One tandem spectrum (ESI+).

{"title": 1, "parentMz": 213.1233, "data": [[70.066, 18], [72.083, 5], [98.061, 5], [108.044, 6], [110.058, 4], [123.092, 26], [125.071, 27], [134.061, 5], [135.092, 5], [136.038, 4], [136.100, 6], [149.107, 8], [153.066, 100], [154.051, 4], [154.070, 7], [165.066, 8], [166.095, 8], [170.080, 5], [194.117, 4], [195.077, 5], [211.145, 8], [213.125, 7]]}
C10H17N2O3+; most likely C10H16N2O3 as [M+H]+. No structure assigned. Likely class: Carboxylic acids and derivatives. (p = 0.87). It comes off at 25 s.
Peak assignments: 98.061 C5H8NO+ | 108.044 C6H6NO+ | 123.092 C7H11N2+ loss of C3H6O3 | 125.071 C6H9N2O+ loss of C4H8O2 | 134.061 C8H8NO+ loss of C2H9NO2 | 135.092 C8H11N2+ loss of C2H6O3 | 149.107 C9H13N2+ loss of CH2O2 + H2O | 153.066 C7H9N2O2+ loss of C3H8O | 165.066 C8H9N2O2+ loss of C2H8O | 170.080 C8H12NO3+ loss of C2H5N | 213.125 precursor

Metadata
Sample origin: Homo sapiens
Mass spectrometer: impact
Study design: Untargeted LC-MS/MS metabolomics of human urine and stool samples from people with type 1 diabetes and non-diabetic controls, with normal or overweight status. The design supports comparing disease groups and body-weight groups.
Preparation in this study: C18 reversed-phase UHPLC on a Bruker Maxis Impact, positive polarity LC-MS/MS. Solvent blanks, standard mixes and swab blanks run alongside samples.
Sample metadata: clinical group: non-type 1 diabetes; material: Urine; method: C18 RP-UHPLC, positive mode, Bruker Maxis Impact
Project: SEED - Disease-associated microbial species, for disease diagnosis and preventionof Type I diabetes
